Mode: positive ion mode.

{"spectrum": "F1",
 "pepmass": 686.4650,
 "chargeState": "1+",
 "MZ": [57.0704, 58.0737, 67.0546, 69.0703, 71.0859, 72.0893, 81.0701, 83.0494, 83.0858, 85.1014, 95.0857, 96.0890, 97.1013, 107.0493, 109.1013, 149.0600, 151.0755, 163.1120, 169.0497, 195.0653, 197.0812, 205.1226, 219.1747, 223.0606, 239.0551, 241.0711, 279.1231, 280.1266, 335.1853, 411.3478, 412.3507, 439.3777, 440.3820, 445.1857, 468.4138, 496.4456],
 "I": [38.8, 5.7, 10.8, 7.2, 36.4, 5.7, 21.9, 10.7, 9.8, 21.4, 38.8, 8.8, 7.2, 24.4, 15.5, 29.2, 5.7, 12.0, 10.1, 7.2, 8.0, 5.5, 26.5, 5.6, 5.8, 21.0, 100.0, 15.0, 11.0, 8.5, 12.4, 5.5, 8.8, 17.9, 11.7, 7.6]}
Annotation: Ion C40H64NO8+, likely [M+NH4]+ of C40H60O8; structure open. Likely class: Benzene and substituted derivatives. This scan alone may not settle the call. (p = 0.73). Eluted at 6.8 min.
Peak formulas, by exact mass: 445.1857 = C24H29O8+; 439.3777 = C27H51O4+; 411.3478 = C25H47O4+; 335.1853 = C19H27O5+; 279.1231 = C15H19O5+; 241.0711 = C11H13O6+; 239.0551 = C11H11O6+; 223.0606 = C11H11O5+; 219.1747 = C15H23O+; 205.1226 = C13H17O2+; 197.0812 = C10H13O4+; 195.0653 = C10H11O4+; 169.0497 = C8H9O4+; 163.1120 = C11H15O+; 151.0755 = C9H11O2+; 149.0600 = C9H9O2+; 109.1013 = C8H13+; 107.0493 = C7H7O+; 97.1013 = C7H13+; 95.0857 = C7H11+; 85.1014 = C6H13+; 83.0858 = C6H11+; 83.0494 = C5H7O+; 81.0701 = C6H9+; 71.0859 = C5H11+; 69.0703 = C5H9+; 67.0546 = C5H7+; 57.0704 = C4H9+
Candidates for C40H60O8 [M+NH4]+, with the chance of each: 0.10 CC(C)(C)c1cc(CCC(=O)OCC2(COC(=O)CCc3cc(C(C)(C)C)c(O)c(C(C)(C)C)c3)COCOC2)cc(C(C)(C)C)c1O (in silico); 0.04 CC(COC=O)(COC(=O)CCc1cc(C(C)(C)C)c(O)c(C(C)(C)C)c1)COC(=O)CCc1cc(C(C)(C)C)c(O)c(C(C)(C)C)c1; 0.86 other

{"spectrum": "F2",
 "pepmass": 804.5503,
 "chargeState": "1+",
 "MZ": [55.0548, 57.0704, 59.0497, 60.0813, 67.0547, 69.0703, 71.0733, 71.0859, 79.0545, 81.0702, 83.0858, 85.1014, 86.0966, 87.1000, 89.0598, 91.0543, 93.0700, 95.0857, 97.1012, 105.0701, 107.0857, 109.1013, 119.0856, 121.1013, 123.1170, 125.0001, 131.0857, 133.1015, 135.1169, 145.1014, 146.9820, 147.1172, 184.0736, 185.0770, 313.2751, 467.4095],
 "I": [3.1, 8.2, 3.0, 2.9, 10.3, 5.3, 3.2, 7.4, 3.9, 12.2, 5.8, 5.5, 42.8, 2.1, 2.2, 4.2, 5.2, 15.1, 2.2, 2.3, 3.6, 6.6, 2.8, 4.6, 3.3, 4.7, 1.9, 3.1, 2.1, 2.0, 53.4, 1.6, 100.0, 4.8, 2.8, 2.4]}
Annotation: Tentative composition C44H80NNaO8P+. (p = 0.88). Eluted at 6.7 min.
Peak formulas, by exact mass: 146.9820 = C2H5NaO4P+; 121.1013 = C9H13+; 109.1013 = C8H13+; 95.0857 = C7H11+; 93.0700 = C7H9+; 91.0543 = C7H7+; 86.0966 = C5H12N+; 85.1014 = C6H13+; 83.0858 = C6H11+; 81.0702 = C6H9+; 71.0859 = C5H11+; 69.0703 = C5H9+; 67.0547 = C5H7+; 57.0704 = C4H9+

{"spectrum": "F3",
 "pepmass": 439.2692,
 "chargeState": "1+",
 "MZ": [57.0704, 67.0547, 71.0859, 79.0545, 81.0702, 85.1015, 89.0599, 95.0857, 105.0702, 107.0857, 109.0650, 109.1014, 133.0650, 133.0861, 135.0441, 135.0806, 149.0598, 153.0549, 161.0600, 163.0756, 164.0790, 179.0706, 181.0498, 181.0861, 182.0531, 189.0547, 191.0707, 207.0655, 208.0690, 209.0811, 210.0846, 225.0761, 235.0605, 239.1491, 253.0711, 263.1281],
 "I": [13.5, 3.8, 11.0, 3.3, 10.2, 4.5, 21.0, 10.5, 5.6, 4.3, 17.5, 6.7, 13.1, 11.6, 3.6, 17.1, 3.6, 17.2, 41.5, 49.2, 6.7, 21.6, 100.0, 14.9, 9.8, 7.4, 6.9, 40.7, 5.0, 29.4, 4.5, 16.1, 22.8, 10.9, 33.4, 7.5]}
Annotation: Candidate ion formulas, none certain: C24H39O7+ (score 0.78, explains 96%). If C24H39O7+: fragment formulas: 263.1281 C15H19O4+, 253.0711 C12H13O6+, 239.1491 C10H23O6+, 235.0605 C12H11O5+, 225.0761 C11H13O5+, 209.0811 C11H13O4+, 207.0655 C11H11O4+, 191.0707 C11H11O3+, 189.0547 C11H9O3+, 181.0861 C10H13O3+, 181.0498 C9H9O4+, 179.0706 C10H11O3+, 163.0756 C10H11O2+, 161.0600 C10H9O2+, 153.0549 C8H9O3+, 135.0806 C9H11O+, 133.0650 C9H9O+, 109.1014 C8H13+, 109.0650 C7H9O+, 107.0857 C8H11+, 105.0702 C8H9+, 95.0857 C7H11+, 85.1015 C6H13+, 81.0702 C6H9+, 71.0859 C5H11+, 57.0704 C4H9+. Eluted at 6.8 min.

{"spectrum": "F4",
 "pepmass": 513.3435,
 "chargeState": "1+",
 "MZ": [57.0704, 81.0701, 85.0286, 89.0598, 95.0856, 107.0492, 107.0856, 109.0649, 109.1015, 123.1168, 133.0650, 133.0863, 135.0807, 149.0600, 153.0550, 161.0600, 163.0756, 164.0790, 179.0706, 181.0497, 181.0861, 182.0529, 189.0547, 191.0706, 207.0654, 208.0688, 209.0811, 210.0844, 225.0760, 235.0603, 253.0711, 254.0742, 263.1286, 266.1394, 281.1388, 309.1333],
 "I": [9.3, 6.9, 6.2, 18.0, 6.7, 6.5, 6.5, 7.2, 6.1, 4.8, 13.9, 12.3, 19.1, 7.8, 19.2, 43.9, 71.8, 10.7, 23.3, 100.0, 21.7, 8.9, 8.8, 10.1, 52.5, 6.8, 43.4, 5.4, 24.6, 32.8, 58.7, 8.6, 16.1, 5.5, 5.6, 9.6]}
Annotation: Ion C28H49O8+, likely [M+H]+ of C28H48O8; structure open. (p = 0.84). Eluted at 6.8 min.
Peak formulas, by exact mass: 281.1388 = C15H21O5+; 263.1286 = C15H19O4+; 253.0711 = C12H13O6+; 235.0603 = C12H11O5+; 225.0760 = C11H13O5+; 209.0811 = C11H13O4+; 207.0654 = C11H11O4+; 191.0706 = C11H11O3+; 189.0547 = C11H9O3+; 181.0861 = C10H13O3+; 181.0497 = C9H9O4+; 179.0706 = C10H11O3+; 163.0756 = C10H11O2+; 161.0600 = C10H9O2+; 153.0550 = C8H9O3+; 149.0600 = C9H9O2+; 135.0807 = C9H11O+; 133.0650 = C9H9O+; 123.1168 = C9H15+; 109.1015 = C8H13+; 109.0649 = C7H9O+; 107.0856 = C8H11+; 107.0492 = C7H7O+; 95.0856 = C7H11+; 85.0286 = C4H5O2+; 81.0701 = C6H9+; 57.0704 = C4H9+

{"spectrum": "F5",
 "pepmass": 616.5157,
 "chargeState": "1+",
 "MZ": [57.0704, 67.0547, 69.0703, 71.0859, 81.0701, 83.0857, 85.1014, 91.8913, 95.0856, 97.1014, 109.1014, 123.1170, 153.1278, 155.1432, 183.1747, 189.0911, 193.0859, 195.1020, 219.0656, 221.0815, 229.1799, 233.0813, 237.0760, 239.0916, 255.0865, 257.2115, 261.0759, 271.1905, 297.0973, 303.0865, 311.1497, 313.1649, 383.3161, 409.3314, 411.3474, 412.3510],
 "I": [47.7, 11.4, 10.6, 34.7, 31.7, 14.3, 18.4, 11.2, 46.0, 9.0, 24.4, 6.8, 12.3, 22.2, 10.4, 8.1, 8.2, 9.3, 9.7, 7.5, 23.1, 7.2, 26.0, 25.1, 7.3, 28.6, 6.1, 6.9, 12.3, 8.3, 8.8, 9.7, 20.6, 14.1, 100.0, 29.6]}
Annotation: Tentative composition C35H70NO7+. Eluted at 6.8 min.
Peak formulas, by exact mass: 411.3474 = C25H47O4+; 383.3161 = C23H43O4+; 313.1649 = C16H25O6+; 271.1905 = C15H27O4+; 257.2115 = C15H29O3+; 239.0916 = C12H15O5+; 229.1799 = C13H25O3+; 221.0815 = C12H13O4+; 195.1020 = C11H15O3+; 193.0859 = C11H13O3+; 189.0911 = C12H13O2+; 183.1747 = C12H23O+; 155.1432 = C10H19O+; 153.1278 = C10H17O+; 123.1170 = C9H15+; 109.1014 = C8H13+; 97.1014 = C7H13+; 95.0856 = C7H11+; 85.1014 = C6H13+; 83.0857 = C6H11+; 81.0701 = C6H9+; 71.0859 = C5H11+; 69.0703 = C5H9+; 67.0547 = C5H7+; 57.0704 = C4H9+

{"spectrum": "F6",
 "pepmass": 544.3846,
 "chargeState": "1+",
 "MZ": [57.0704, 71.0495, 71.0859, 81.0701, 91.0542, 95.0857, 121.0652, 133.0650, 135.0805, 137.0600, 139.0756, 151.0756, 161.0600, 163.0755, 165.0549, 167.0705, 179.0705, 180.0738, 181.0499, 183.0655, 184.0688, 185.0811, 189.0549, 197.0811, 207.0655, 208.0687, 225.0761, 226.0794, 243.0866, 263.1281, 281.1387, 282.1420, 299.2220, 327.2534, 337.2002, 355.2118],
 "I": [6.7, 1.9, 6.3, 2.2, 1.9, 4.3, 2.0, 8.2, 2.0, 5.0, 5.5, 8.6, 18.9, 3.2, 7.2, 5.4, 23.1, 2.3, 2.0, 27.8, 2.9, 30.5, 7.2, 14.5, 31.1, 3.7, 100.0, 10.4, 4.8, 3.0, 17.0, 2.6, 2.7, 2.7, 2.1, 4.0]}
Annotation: Ion C29H54NO8+, likely [M+NH4]+ of C29H50O8; structure open. This scan alone may not settle the call. (p = 0.88). Eluted at 6.8 min.
Peak formulas, by exact mass: 355.2118 = C19H31O6+; 281.1387 = C15H21O5+; 243.0866 = C11H15O6+; 225.0761 = C11H13O5+; 207.0655 = C11H11O4+; 197.0811 = C10H13O4+; 189.0549 = C11H9O3+; 185.0811 = C9H13O4+; 183.0655 = C9H11O4+; 179.0705 = C10H11O3+; 167.0705 = C9H11O3+; 165.0549 = C9H9O3+; 161.0600 = C10H9O2+; 151.0756 = C9H11O2+; 139.0756 = C8H11O2+; 137.0600 = C8H9O2+; 133.0650 = C9H9O+; 95.0857 = C7H11+; 71.0859 = C5H11+; 57.0704 = C4H9+

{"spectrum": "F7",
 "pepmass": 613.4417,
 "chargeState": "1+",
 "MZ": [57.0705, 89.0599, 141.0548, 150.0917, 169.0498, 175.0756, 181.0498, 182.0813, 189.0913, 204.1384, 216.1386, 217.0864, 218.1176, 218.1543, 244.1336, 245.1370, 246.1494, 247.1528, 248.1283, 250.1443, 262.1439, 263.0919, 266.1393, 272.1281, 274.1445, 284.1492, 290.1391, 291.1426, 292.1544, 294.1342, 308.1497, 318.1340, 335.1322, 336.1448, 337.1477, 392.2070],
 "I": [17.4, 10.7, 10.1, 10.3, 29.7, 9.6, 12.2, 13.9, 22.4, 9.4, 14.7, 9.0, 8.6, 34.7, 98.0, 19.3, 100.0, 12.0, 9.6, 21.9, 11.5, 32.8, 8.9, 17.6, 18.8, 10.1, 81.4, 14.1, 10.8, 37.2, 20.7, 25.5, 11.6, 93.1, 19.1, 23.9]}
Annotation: Fragments with one fitting formula: 169.0498 C8H9O4+, 150.0917 C9H12NO+, 141.0548 C7H9O3+, 89.0599 C4H9O2+. Eluted at 6.8 min.

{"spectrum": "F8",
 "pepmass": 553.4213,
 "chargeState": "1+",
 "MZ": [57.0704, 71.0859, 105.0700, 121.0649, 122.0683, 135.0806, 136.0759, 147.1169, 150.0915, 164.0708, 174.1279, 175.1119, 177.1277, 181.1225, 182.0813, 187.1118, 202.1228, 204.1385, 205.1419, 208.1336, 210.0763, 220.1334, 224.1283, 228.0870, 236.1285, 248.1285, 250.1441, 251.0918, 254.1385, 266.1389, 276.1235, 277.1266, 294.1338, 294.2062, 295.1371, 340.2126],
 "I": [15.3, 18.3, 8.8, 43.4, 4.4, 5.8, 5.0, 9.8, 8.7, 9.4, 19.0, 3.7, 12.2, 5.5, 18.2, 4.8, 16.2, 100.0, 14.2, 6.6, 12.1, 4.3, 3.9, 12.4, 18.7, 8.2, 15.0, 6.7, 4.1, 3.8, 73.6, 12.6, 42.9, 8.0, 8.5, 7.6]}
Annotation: Tentative composition C31H57N2O6+. This ion alone may not settle the call. (p = 0.57). Eluted at 6.8 min.
Peak formulas, by exact mass: 340.2126 = C18H30NO5+; 294.2062 = C17H28NO3+; 294.1338 = C15H20NO5+; 276.1235 = C15H18NO4+; 254.1385 = C13H20NO4+; 251.0918 = C13H15O5+; 250.1441 = C14H20NO3+; 248.1285 = C14H18NO3+; 236.1285 = C13H18NO3+; 228.0870 = C10H14NO5+; 220.1334 = C13H18NO2+; 210.0763 = C10H12NO4+; 208.1336 = C12H18NO2+; 204.1385 = C13H18NO+; 202.1228 = C13H16NO+; 187.1118 = C13H15O+; 182.0813 = C9H12NO3+; 181.1225 = C11H17O2+; 177.1277 = C12H17O+; 174.1279 = C12H16N+; 164.0708 = C9H10NO2+; 150.0915 = C9H12NO+; 147.1169 = C11H15+; 136.0759 = C8H10NO+; 135.0806 = C9H11O+; 121.0649 = C8H9O+; 105.0700 = C8H9+; 71.0859 = C5H11+; 57.0704 = C4H9+

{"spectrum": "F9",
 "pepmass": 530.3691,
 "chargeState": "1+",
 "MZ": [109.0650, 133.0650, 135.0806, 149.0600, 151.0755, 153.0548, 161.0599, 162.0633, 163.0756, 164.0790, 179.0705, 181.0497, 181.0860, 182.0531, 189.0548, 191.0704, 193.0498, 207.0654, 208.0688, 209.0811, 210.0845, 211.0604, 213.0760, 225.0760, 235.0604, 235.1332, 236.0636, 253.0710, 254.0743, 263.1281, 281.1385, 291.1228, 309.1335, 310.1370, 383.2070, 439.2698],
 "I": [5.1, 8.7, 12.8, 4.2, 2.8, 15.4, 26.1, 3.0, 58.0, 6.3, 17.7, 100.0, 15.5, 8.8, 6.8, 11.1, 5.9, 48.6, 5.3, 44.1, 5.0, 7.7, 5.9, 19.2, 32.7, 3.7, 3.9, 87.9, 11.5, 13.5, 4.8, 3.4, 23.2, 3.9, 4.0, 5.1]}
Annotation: Ion C28H52NO8+, likely [M+NH4]+ of C28H48O8; structure open. (p = 0.87). Eluted at 6.8 min.
Peak formulas, by exact mass: 281.1385 = C15H21O5+; 263.1281 = C15H19O4+; 253.0710 = C12H13O6+; 235.0604 = C12H11O5+; 225.0760 = C11H13O5+; 213.0760 = C10H13O5+; 211.0604 = C10H11O5+; 209.0811 = C11H13O4+; 207.0654 = C11H11O4+; 193.0498 = C10H9O4+; 191.0704 = C11H11O3+; 189.0548 = C11H9O3+; 181.0860 = C10H13O3+; 181.0497 = C9H9O4+; 179.0705 = C10H11O3+; 163.0756 = C10H11O2+; 161.0599 = C10H9O2+; 153.0548 = C8H9O3+; 149.0600 = C9H9O2+; 135.0806 = C9H11O+; 133.0650 = C9H9O+; 109.0650 = C7H9O+

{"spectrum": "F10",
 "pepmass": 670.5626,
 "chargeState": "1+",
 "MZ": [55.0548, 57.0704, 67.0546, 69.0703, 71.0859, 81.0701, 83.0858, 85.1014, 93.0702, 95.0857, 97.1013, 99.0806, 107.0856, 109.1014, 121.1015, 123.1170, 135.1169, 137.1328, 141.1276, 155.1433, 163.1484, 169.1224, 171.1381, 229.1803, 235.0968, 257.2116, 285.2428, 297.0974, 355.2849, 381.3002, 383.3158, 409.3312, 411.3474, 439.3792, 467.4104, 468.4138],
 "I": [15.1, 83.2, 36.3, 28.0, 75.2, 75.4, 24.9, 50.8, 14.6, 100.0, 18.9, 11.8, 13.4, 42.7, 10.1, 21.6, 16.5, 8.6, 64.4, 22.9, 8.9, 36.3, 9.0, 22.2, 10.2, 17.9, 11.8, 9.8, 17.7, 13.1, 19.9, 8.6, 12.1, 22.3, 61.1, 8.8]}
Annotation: Tentative composition C39H76NO7+. Eluted at 6.8 min.
Peak formulas, by exact mass: 467.4104 = C29H55O4+; 439.3792 = C27H51O4+; 411.3474 = C25H47O4+; 409.3312 = C25H45O4+; 383.3158 = C23H43O4+; 381.3002 = C23H41O4+; 355.2849 = C21H39O4+; 285.2428 = C17H33O3+; 257.2116 = C15H29O3+; 235.0968 = C13H15O4+; 229.1803 = C13H25O3+; 171.1381 = C10H19O2+; 169.1224 = C10H17O2+; 163.1484 = C12H19+; 155.1433 = C10H19O+; 141.1276 = C9H17O+; 137.1328 = C10H17+; 135.1169 = C10H15+; 123.1170 = C9H15+; 121.1015 = C9H13+; 109.1014 = C8H13+; 107.0856 = C8H11+; 99.0806 = C6H11O+; 97.1013 = C7H13+; 95.0857 = C7H11+; 93.0702 = C7H9+; 85.1014 = C6H13+; 83.0858 = C6H11+; 81.0701 = C6H9+; 71.0859 = C5H11+; 69.0703 = C5H9+; 67.0546 = C5H7+; 57.0704 = C4H9+; 55.0548 = C4H7+

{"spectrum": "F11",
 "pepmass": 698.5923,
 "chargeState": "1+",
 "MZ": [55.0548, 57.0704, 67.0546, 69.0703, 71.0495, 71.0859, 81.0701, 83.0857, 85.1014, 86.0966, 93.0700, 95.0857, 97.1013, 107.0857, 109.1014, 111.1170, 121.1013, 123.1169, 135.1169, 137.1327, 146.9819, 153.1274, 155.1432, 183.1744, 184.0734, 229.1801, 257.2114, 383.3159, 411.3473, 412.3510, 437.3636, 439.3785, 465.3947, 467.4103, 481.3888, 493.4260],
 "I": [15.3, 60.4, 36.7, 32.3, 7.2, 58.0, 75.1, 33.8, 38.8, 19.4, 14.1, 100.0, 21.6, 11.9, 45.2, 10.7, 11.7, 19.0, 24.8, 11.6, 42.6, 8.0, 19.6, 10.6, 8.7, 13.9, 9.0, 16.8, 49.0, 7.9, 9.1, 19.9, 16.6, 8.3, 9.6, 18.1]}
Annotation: Tentative composition C41H80NO7+. Eluted at 6.7 min.
Peak formulas, by exact mass: 493.4260 = C31H57O4+; 481.3888 = C29H53O5+; 467.4103 = C29H55O4+; 465.3947 = C29H53O4+; 439.3785 = C27H51O4+; 437.3636 = C27H49O4+; 411.3473 = C25H47O4+; 383.3159 = C23H43O4+; 257.2114 = C15H29O3+; 229.1801 = C13H25O3+; 183.1744 = C12H23O+; 155.1432 = C10H19O+; 153.1274 = C10H17O+; 137.1327 = C10H17+; 135.1169 = C10H15+; 123.1169 = C9H15+; 121.1013 = C9H13+; 111.1170 = C8H15+; 109.1014 = C8H13+; 107.0857 = C8H11+; 97.1013 = C7H13+; 95.0857 = C7H11+; 93.0700 = C7H9+; 85.1014 = C6H13+; 83.0857 = C6H11+; 81.0701 = C6H9+; 71.0859 = C5H11+; 71.0495 = C4H7O+; 69.0703 = C5H9+; 67.0546 = C5H7+; 57.0704 = C4H9+; 55.0548 = C4H7+

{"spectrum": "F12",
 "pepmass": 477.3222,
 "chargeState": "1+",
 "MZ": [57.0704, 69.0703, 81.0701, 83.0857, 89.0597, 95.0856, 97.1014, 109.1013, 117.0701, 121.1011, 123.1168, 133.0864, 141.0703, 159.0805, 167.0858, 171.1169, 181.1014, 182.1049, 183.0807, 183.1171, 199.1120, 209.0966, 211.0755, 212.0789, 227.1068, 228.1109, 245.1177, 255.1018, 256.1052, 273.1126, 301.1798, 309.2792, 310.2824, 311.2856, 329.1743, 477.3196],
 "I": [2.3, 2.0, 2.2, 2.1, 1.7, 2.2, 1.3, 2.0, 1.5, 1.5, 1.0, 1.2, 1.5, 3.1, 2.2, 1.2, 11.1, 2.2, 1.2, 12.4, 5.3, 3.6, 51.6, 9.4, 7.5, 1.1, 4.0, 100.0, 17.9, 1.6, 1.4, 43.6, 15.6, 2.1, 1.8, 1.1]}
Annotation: Tentative composition C28H45O6+. (p = 0.54). Eluted at 6.8 min.
Peak formulas, by exact mass: 477.3196 = C28H45O6+ precursor; 309.2792 = C20H37O2+; 255.1018 = C16H15O3+; 227.1068 = C15H15O2+; 211.0755 = C14H11O2+; 199.1120 = C14H15O+; 183.1171 = C14H15+; 181.1014 = C14H13+

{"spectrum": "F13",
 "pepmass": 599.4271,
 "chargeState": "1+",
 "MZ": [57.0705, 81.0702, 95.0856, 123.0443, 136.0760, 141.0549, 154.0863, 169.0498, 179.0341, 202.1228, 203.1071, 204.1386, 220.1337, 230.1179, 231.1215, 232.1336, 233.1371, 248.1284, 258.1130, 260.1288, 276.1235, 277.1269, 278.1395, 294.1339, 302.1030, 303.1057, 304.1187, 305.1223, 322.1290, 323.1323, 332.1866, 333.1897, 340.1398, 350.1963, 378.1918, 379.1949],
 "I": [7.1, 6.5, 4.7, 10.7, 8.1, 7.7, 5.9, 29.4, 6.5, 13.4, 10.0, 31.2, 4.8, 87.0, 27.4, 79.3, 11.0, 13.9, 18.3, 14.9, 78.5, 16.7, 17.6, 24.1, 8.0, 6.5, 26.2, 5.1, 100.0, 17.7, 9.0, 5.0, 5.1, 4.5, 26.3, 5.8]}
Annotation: Fragments with one fitting formula: 169.0498 C8H9O4+, 154.0863 C8H12NO2+, 141.0549 C7H9O3+, 136.0760 C8H10NO+, 123.0443 C7H7O2+, 81.0702 C6H9+. Eluted at 6.8 min.

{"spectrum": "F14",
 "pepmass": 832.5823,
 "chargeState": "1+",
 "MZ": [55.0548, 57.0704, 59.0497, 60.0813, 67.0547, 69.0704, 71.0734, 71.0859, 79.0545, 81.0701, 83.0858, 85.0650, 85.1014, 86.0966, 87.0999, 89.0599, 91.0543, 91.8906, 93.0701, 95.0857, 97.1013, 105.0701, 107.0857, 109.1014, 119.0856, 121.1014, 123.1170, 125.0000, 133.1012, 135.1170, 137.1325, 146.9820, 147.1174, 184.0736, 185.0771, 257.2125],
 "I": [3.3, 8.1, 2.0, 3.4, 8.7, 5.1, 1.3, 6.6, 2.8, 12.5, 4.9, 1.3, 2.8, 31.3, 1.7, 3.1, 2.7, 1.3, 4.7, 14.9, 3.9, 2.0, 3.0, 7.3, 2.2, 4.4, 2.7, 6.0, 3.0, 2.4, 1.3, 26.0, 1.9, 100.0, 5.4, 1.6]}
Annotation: Tentative composition C46H84NNaO8P+. Likely class: Glycerophospholipids. (p = 0.75). Eluted at 6.8 min.
Peak formulas, by exact mass: 146.9820 = C2H5NaO4P+; 121.1014 = C9H13+; 109.1014 = C8H13+; 95.0857 = C7H11+; 93.0701 = C7H9+; 86.0966 = C5H12N+; 83.0858 = C6H11+; 81.0701 = C6H9+; 71.0859 = C5H11+; 69.0704 = C5H9+; 67.0547 = C5H7+; 57.0704 = C4H9+

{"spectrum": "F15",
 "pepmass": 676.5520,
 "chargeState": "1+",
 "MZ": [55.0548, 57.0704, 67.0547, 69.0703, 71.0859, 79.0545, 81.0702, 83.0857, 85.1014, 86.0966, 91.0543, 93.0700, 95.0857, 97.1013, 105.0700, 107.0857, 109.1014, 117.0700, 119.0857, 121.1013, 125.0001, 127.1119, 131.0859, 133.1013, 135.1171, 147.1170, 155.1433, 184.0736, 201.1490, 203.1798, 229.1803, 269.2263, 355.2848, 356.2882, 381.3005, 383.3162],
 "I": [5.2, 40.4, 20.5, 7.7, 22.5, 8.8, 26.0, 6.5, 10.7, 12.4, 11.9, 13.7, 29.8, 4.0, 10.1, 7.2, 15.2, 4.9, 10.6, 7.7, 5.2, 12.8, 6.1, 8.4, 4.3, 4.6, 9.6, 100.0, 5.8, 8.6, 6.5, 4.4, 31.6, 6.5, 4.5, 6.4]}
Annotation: Fragments with one fitting formula: 155.1433 C10H19O+, 133.1013 C10H13+, 131.0859 C10H11+, 127.1119 C8H15O+, 121.1013 C9H13+, 119.0857 C9H11+, 109.1014 C8H13+, 107.0857 C8H11+, 105.0700 C8H9+, 95.0857 C7H11+, 93.0700 C7H9+, 91.0543 C7H7+, 86.0966 C5H12N+, 85.1014 C6H13+, 83.0857 C6H11+, 81.0702 C6H9+, 79.0545 C6H7+, 71.0859 C5H11+, 69.0703 C5H9+, 67.0547 C5H7+. Eluted at 6.8 min.

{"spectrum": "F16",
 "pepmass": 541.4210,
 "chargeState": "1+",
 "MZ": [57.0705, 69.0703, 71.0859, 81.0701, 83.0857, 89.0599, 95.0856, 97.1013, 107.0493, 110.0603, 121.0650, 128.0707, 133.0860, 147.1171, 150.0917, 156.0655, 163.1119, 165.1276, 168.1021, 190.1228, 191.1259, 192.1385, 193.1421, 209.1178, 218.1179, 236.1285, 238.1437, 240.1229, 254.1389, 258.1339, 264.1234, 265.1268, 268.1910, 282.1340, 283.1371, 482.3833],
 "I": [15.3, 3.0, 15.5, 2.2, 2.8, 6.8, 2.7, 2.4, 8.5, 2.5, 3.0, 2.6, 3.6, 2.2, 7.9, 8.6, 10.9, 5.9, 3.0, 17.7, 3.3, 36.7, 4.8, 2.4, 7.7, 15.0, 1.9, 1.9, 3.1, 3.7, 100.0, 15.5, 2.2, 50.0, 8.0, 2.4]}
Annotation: Candidate ion formulas, none certain: C30H57N2O6+ (score 0.16, explains 80%). Fragments with one fitting formula: 165.1276 C11H17O+, 163.1119 C11H15O+, 156.0655 C7H10NO3+, 150.0917 C9H12NO+, 107.0493 C7H7O+, 89.0599 C4H9O2+, 71.0859 C5H11+. Eluted at 6.7 min.

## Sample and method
Organism: Mus musculus
MS platform: Q Exactive
Study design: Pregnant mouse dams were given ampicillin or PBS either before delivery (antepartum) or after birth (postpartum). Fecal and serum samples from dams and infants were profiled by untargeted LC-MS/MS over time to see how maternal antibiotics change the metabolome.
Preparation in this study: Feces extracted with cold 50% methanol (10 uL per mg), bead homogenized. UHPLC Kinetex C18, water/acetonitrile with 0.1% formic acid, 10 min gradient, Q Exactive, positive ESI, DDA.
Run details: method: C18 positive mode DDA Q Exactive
Dataset: Maternal Infant Mouse Antibiotics
